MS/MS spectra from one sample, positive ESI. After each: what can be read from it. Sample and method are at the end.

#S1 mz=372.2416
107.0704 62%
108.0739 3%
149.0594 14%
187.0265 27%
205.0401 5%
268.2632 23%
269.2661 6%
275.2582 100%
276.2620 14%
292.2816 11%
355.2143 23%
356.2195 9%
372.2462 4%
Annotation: Tentatively 2-(2-dodecoxyethoxy)ethyl hydrogen sulfate, CCCCCCCCCCCCOCCOCCOS(=O)(=O)O or a related isomer (C16H34O6S, [M+NH4]+). (p = 0.63). RT = 351 s.
Ranked candidates for C16H34O6S [M+NH4]+: 2-(2-dodecoxyethoxy)ethyl hydrogen sulfate, CCCCCCCCCCCCOCCOCCOS(=O)(=O)O (63%) | something else (37%)
Assigned peaks: 107.0704: C4H11O3+ | 149.0594: C9H9O2+ | 187.0265: C4H11O6S+ | 275.2582: C16H35O3+ (loss of H3NO3S) | 355.2143: C16H35O6S+ (loss of NH3)

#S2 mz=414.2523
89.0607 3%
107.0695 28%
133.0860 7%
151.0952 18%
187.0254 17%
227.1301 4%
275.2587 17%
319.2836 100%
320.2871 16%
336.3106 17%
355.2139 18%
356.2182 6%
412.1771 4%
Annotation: Likely formula C18H36O7S ([M+NH4]+, ion C18H40NO7S+). This scan alone may not settle the call. (p = 0.83). RT = 354 s.
Ranked candidates for C18H36O7S [M+NH4]+: CCCCCCCCCCCCOCCOCCOS(=O)(=O)OC(C)=O (in silico) (13%) | something else (87%)
Assigned peaks: 107.0695: C4H11O3+ | 133.0860: C6H13O3+ | 151.0952: C6H15O4+ | 187.0254: C4H11O6S+ | 275.2587: C16H35O3+ | 319.2836: C18H39O4+ (loss of HNO3S) | 355.2139: C16H35O6S+ (loss of C2H5NO)

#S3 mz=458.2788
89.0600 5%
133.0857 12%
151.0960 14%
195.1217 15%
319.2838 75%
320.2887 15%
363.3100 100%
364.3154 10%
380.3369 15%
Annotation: Likely formula C20H40O8S ([M+NH4]+, ion C20H44NO8S+). This scan alone may not settle the call. (p = 0.84). RT = 357 s.
Ranked candidates for C20H40O8S [M+NH4]+: CCCCCCCCCCCCOCCOCCOCCOS(=O)(=O)OC(C)=O (in silico) (15%) | something else (85%)
Assigned peaks: 89.0600: C4H9O2+ | 133.0857: C6H13O3+ | 151.0960: C6H15O4+ | 195.1217: C8H19O5+ | 319.2838: C18H39O4+ | 363.3100: C20H43O5+ (loss of HNO3S)

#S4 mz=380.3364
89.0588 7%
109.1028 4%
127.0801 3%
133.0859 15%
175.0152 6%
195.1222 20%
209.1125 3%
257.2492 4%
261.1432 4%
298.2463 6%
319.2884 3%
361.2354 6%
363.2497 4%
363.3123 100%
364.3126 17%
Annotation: Best ion formula, uncertain: C20H46NO5+. This scan alone may not settle the call. RT = 359 s

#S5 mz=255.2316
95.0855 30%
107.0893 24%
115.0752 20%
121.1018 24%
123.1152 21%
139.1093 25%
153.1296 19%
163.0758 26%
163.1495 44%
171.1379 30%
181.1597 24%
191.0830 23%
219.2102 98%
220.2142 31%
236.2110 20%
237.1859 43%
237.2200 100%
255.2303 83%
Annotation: The ion is C16H31O2+. RT = 361 s

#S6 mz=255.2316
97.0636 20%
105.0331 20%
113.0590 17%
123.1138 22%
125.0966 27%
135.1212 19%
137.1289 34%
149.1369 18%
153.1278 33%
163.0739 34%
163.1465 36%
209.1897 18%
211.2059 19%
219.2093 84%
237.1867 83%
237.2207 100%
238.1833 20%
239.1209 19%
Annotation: The ion is C16H31O2+. RT = 364 s

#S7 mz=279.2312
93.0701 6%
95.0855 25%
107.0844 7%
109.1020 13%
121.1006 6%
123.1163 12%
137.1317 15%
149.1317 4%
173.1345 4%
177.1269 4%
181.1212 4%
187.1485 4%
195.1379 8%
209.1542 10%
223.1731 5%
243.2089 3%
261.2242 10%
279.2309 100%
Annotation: The ion is C18H31O2+. Class: Fatty Acyls. (p = 1.00). RT = 370 s.
Assigned peaks: 93.0701: C7H9+ | 95.0855: C7H11+ | 107.0844: C8H11+ | 109.1020: C8H13+ | 121.1006: C9H13+ | 123.1163: C9H15+ | 137.1317: C10H17+ | 149.1317: C11H17+ | 177.1269: C12H17O+ | 181.1212: C11H17O2+ (loss of C7H14) | 195.1379: C12H19O2+ (loss of C6H12) | 209.1542: C13H21O2+ (loss of C5H10) | 243.2089: C18H27+ (loss of 2 H2O) | 279.2309: C18H31O2+ (precursor)

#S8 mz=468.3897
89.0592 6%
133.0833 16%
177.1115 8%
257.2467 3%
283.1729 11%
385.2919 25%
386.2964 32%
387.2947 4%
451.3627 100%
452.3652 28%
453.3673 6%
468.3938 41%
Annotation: Likely Hexaethylene glycol monododecyl ether, CCCCCCCCCCCCOCCOCCOCCOCCOCCOCCO or a close isomer (C24H50O7, [M+NH4]+). (p = 0.70). RT = 372 s.
Ranked candidates for C24H50O7 [M+NH4]+: Hexaethylene glycol monododecyl ether, CCCCCCCCCCCCOCCOCCOCCOCCOCCOCCO (70%) | something else (30%)
Assigned peaks: 283.1729: C12H27O7+ | 451.3627: C24H51O7+ (loss of NH3)

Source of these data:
Species named by the depositors: Homo sapiens
Acquired on: maXis
Preparation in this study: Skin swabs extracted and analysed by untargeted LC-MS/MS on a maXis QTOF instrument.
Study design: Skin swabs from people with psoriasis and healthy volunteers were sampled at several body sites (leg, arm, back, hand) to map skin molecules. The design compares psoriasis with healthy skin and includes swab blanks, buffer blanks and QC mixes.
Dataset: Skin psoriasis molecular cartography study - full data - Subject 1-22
